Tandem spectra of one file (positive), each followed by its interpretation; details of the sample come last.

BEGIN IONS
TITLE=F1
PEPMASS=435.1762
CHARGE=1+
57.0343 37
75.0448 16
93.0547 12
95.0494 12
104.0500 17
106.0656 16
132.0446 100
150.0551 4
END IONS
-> Tentative composition C21H27N2O8+. Observed at 1259 s.
Structure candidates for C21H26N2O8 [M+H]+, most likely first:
- 0.18 O=C(Nc1ccc(Cc2ccc(NC(=O)OCC(O)CO)cc2)cc1)OCC(O)CO (in silico)
- 0.82 something else
Peak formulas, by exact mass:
- 57.0343: C3H5O+
- 75.0448: C3H7O2+
- 93.0547: C3H9O3+
- 95.0494: C6H7O+
- 104.0500: C7H6N+
- 106.0656: C7H8N+
- 132.0446: C8H6NO+

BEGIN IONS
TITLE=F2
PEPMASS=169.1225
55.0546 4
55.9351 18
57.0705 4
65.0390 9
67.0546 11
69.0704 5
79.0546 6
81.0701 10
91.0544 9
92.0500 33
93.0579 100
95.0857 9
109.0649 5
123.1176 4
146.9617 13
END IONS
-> Likely formula C10H16O2 ([M+H]+, ion C10H17O2+). Much of the strong signal is not assigned to this ion. Observed at 1268 s.

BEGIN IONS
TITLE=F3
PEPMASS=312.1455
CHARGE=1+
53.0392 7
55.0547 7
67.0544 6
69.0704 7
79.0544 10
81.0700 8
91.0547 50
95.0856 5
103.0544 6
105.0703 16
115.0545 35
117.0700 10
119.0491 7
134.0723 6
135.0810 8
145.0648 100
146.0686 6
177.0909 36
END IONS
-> Low-mass fragments fit 145.0648 C10H9O+, 135.0810 C9H11O+, 119.0491 C8H7O+, 117.0700 C9H9+, 115.0545 C9H7+, 105.0703 C8H9+, 103.0544 C8H7+, 95.0856 C7H11+, 91.0547 C7H7+, 81.0700 C6H9+, 79.0544 C6H7+, 69.0704 C5H9+, 67.0544 C5H7+, 55.0547 C4H7+, 53.0392 C4H5+. Commonly read as 91.0547 (benzyl or tropylium), though other structures fit. Observed at 1269 s.

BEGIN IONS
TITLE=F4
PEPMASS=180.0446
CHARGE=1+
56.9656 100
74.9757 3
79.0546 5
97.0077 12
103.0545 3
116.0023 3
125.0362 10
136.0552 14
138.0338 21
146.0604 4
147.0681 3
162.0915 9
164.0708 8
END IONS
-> Mass differences fit C2H2O to 138.0338, CO2 to 136.0552. Observed at 1271 s.

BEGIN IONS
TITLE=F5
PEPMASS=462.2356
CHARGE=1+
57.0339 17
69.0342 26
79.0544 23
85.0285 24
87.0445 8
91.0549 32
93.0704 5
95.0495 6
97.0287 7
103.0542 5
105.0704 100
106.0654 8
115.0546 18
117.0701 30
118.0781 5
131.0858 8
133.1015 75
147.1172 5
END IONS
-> Low-mass fragments fit 147.1172 C11H15+, 133.1015 C10H13+, 131.0858 C10H11+, 117.0701 C9H9+, 115.0546 C9H7+, 106.0654 C7H8N+, 105.0704 C8H9+, 103.0542 C8H7+, 97.0287 C5H5O2+, 95.0495 C6H7O+, 91.0549 C7H7+, 87.0445 C4H7O2+, 85.0285 C4H5O2+, 79.0544 C6H7+, 69.0342 C4H5O+, 57.0339 C3H5O+. Commonly read as 91.0549 (benzyl or tropylium), though other structures fit. Observed at 1283 s.

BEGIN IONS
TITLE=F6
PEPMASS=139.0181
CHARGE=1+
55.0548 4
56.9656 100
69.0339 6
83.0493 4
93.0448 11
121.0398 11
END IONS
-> Low-mass fragments fit 93.0448 C5H5N2+. Observed at 1284 s.

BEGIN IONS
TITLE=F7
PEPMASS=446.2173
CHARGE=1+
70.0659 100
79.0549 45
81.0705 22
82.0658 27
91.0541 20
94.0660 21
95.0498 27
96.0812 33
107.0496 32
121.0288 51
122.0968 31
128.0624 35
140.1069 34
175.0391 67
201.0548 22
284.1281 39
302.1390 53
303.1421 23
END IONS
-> Likely formula C24H31NO7 ([M+H]+, ion C24H32NO7+). Observed at 1295 s.
Peak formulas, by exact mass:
- 70.0659: C4H8N+
- 79.0549: C6H7+
- 81.0705: C6H9+
- 82.0658: C5H8N+
- 91.0541: C7H7+
- 94.0660: C6H8N+
- 95.0498: C6H7O+
- 96.0812: C6H10N+
- 107.0496: C7H7O+
- 121.0288: C7H5O2+
- 122.0968: C8H12N+
- 128.0624: C10H8+•
- 140.1069: C8H14NO+
- 175.0391: C10H7O3+
- 201.0548: C12H9O3+
- 284.1281: C17H18NO3+
- 302.1390: C17H20NO4+

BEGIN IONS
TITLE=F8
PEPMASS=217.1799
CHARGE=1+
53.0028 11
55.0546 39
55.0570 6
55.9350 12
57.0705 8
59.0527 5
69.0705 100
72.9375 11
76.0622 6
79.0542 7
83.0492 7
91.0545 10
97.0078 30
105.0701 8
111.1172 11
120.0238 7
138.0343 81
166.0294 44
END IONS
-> Likely formula C12H24O3 ([M+H]+, ion C12H25O3+). Much of the strong signal is not assigned to this ion. Observed at 1302 s.

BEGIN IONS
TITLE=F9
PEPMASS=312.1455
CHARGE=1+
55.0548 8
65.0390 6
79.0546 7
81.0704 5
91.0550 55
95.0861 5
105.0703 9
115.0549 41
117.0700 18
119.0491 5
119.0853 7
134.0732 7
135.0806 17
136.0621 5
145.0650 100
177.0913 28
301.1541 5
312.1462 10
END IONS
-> Low-mass fragments fit 136.0621 C5H6N5+, 135.0806 C9H11O+, 119.0491 C8H7O+, 117.0700 C9H9+, 115.0549 C9H7+, 105.0703 C8H9+, 95.0861 C7H11+, 81.0704 C6H9+, 79.0546 C6H7+, 65.0390 C5H5+, 55.0548 C4H7+. Observed at 1306 s.

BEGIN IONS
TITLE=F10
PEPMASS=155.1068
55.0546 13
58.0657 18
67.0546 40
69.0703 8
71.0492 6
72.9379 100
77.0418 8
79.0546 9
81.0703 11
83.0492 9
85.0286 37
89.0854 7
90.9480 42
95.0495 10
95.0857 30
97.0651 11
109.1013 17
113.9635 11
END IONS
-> Likely formula C9H14O2 ([M+H]+, ion C9H15O2+). Much of the strong signal is not assigned to this ion. Observed at 1309 s.

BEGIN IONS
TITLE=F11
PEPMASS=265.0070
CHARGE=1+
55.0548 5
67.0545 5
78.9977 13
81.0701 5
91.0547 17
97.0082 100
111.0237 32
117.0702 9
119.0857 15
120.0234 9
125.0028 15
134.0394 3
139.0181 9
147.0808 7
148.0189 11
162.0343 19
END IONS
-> Low-mass fragments fit 55.0548 C4H7+. Observed at 1311 s.

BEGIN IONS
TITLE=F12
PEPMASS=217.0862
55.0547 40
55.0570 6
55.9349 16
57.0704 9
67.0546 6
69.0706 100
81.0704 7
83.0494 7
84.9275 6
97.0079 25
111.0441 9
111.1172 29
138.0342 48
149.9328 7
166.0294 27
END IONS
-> Low-mass fragments fit 111.0441 C6H7O2+, 83.0494 C5H7O+, 81.0704 C6H9+, 67.0546 C5H7+, 55.0547 C4H7+. Observed at 1320 s.

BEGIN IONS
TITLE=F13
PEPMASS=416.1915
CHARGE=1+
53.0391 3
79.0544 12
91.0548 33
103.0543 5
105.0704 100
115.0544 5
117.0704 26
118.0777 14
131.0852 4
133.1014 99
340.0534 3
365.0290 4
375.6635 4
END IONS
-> Ranked ion formulas (unconfirmed): C19H30NO9+, score 0.83. The first would be C19H26O9 as [M+NH4]+. If C19H30NO9+: fragments: 133.1014 C10H13+, 117.0704 C9H9+, 115.0544 C9H7+, 105.0704 C8H9+, 103.0543 C8H7+, 91.0548 C7H7+, 79.0544 C6H7+. Observed at 1333 s.

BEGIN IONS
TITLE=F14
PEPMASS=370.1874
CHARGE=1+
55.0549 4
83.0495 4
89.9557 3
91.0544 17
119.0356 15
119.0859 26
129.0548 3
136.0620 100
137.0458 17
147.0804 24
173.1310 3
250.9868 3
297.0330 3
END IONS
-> Tentative composition C19H24N5O3+. Observed at 1342 s.
Peak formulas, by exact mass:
- 55.0549: C4H7+
- 91.0544: C7H7+
- 119.0356: C5H3N4+
- 119.0859: C9H11+
- 136.0620: C5H6N5+
- 137.0458: C5H5N4O+
- 147.0804: C10H11O+

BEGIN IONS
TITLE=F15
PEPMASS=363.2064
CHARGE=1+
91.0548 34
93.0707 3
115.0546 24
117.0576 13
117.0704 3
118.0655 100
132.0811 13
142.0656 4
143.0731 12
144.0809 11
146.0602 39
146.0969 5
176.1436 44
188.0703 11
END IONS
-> Tentative composition C23H27N2O2+. Observed at 1352 s.
Peak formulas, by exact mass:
- 91.0548: C7H7+
- 115.0546: C9H7+
- 117.0576: C8H7N+•
- 118.0655: C8H8N+
- 132.0811: C9H10N+
- 143.0731: C10H9N+•
- 144.0809: C10H10N+
- 146.0602: C9H8NO+
- 146.0969: C10H12N+
- 176.1436: C12H18N+
- 188.0703: C11H10NO2+

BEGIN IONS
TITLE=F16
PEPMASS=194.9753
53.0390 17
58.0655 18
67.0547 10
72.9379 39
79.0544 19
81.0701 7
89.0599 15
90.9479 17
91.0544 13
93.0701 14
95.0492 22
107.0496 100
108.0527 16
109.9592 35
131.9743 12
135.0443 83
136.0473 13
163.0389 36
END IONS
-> Unassigned. Observed at 1352 s.

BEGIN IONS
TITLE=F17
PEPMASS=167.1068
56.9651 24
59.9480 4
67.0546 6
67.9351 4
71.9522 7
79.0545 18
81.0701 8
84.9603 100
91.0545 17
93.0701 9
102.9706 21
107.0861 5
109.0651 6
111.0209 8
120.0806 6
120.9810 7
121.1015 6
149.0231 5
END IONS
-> Tentative composition C10H15O2+. This spectrum alone may not be enough to confirm it. Much of the strong signal is not assigned to this ion. Observed at 1356 s.

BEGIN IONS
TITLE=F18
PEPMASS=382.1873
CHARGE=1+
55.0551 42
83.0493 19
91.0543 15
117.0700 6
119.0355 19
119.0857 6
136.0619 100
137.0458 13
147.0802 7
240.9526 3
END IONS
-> Low-mass fragments fit 137.0458 C5H5N4O+, 136.0619 C5H6N5+, 119.0857 C9H11+, 119.0355 C5H3N4+, 117.0700 C9H9+, 91.0543 C7H7+, 83.0493 C5H7O+. Commonly read as 136.0619 (protonated adenine), 91.0543 (benzyl or tropylium), though other structures fit. Observed at 1363 s.

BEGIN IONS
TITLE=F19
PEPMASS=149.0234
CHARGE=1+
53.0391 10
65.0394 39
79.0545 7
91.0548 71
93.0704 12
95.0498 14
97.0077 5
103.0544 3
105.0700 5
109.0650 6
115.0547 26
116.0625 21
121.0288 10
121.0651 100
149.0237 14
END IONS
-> Tentative composition C8H5O3+. Much of the strong signal is not assigned to this ion. Observed at 1366 s.

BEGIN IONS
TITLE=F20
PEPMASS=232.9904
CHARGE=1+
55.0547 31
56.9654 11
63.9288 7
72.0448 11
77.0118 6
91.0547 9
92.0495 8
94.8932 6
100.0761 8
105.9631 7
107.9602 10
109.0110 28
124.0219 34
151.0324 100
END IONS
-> Unknown. Observed at 1381 s.

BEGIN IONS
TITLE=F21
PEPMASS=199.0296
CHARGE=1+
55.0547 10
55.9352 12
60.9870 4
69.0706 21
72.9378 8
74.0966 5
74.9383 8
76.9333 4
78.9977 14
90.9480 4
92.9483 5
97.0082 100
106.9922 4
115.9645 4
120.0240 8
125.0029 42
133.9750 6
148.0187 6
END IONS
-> Unknown. Observed at 1385 s.

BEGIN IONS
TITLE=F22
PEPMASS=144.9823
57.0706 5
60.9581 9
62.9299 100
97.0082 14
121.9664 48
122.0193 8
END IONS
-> Likely inorganic or metal-containing ion. A better scan would help confirm this. Observed at 1400 s.

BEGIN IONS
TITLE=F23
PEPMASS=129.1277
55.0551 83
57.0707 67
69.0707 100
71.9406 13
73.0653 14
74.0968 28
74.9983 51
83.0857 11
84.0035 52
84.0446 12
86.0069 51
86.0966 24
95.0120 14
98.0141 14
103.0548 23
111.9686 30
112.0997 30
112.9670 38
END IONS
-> Mass differences fit C2H6O to 83.0857, C4H8 to 73.0653. Low-mass fragments fit 86.0966 C5H12N+, 83.0857 C6H11+, 74.0968 C4H12N+, 73.0653 C4H9O+. Commonly read as 86.0966 (leucine or isoleucine immonium), though other structures fit. Observed at 1407 s.

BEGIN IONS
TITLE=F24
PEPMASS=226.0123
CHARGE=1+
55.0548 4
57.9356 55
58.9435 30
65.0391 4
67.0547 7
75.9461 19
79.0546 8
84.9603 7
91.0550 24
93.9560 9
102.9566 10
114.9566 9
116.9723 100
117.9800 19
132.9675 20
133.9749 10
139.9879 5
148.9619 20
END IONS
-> Likely inorganic or metal-containing ion. Observed at 1439 s.

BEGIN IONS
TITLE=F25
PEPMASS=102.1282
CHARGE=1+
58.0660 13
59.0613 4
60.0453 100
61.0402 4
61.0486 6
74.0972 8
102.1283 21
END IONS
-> Composition C6H16N+; not identified further. Much of the strong signal is not assigned to this ion. Observed at 1460 s.

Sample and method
Acquired on: Thermo-Fisher Q-Orbitrap MS/MS
Preparation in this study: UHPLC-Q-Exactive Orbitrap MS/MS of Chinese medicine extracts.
Study design: Non-targeted UHPLC-Q-Exactive screening of pyrrolizidine alkaloids in Chinese medicinal plants. Runs are plant extracts.
Study: B metadata-massive datasets upload-2021-11-1
